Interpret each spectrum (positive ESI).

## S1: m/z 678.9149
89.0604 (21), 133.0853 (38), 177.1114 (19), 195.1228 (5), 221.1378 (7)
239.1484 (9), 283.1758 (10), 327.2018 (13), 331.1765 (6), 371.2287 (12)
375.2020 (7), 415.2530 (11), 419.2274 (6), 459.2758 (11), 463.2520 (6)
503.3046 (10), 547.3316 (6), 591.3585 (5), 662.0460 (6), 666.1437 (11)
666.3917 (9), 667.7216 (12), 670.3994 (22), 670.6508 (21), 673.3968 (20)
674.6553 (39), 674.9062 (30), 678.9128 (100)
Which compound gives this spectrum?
Fragments with one fitting formula: 89.0604 C4H9O2+. Possible markers: 89.0604 (polyethylene glycol unit). No confident formula. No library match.

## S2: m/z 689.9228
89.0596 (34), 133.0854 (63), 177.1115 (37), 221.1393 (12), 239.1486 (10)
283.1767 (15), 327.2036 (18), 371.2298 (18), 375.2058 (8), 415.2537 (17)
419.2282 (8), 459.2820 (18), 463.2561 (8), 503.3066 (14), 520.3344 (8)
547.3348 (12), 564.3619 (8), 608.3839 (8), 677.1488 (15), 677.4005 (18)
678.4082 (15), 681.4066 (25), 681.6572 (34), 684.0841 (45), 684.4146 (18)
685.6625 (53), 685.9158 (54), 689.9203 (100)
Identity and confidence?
Fragments with one fitting formula: 89.0596 C4H9O2+. Possible markers: 89.0596 (polyethylene glycol unit). No confident formula. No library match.

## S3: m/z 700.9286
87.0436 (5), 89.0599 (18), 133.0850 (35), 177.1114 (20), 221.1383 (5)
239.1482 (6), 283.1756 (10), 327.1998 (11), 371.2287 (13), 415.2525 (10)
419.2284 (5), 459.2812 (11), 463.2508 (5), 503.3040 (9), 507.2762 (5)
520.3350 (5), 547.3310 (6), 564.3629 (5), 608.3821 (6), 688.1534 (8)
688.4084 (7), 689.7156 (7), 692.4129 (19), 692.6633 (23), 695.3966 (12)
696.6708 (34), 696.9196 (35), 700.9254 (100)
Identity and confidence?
Fragments with one fitting formula: 89.0599 C4H9O2+, 87.0436 C4H7O2+. Possible markers: 89.0599 (polyethylene glycol unit). No confident formula. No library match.

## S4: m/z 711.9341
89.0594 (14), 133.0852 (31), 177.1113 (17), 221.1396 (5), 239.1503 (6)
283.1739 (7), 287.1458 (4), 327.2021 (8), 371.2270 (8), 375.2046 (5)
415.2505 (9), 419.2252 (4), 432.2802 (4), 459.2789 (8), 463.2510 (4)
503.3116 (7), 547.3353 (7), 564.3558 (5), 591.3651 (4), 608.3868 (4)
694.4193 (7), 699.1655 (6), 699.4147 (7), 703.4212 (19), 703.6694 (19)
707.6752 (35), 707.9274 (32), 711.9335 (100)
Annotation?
Fragments with one fitting formula: 89.0594 C4H9O2+. Possible markers: 89.0594 (polyethylene glycol unit). No confident formula. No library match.

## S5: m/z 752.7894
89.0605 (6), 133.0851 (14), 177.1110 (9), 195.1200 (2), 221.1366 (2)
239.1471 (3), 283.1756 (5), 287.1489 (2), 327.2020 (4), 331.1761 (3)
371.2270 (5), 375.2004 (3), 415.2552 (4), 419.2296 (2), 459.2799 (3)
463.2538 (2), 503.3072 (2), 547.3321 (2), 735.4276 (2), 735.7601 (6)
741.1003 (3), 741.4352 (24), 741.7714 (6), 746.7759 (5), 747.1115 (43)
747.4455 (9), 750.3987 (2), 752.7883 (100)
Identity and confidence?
Neutral losses: NH3 to 735.7601. Fragments with one fitting formula: 89.0605 C4H9O2+. No confident formula. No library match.

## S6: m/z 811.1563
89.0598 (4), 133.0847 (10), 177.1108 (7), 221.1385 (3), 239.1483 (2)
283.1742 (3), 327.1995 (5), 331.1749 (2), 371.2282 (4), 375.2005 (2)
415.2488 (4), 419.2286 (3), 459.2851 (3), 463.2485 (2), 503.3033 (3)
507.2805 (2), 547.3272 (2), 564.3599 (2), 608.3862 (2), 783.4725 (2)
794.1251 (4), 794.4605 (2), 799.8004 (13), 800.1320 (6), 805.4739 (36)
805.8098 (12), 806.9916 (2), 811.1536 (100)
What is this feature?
Neutral losses: NH3 to 794.1251. Fragments with one fitting formula: 89.0598 C4H9O2+. No confident formula. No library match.

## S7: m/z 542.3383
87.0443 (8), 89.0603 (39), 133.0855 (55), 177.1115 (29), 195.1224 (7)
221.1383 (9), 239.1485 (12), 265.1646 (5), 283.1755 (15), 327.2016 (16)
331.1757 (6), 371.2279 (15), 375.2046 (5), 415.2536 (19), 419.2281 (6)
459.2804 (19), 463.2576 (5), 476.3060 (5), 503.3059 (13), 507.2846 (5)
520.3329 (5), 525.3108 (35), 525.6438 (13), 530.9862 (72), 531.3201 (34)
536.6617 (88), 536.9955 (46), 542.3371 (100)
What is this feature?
Neutral losses: NH3 to 525.3108. Fragments with one fitting formula: 89.0603 C4H9O2+, 87.0443 C4H7O2+. Possible markers: 89.0603 (polyethylene glycol unit). No confident formula. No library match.

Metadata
Source: Rattus norvegicus
Run details: material: plasma; treatment: untrained control; method: RP LC-QTOF; sex: Male; time: 4 week of age; strain: high capacity runner (HCR)
Title: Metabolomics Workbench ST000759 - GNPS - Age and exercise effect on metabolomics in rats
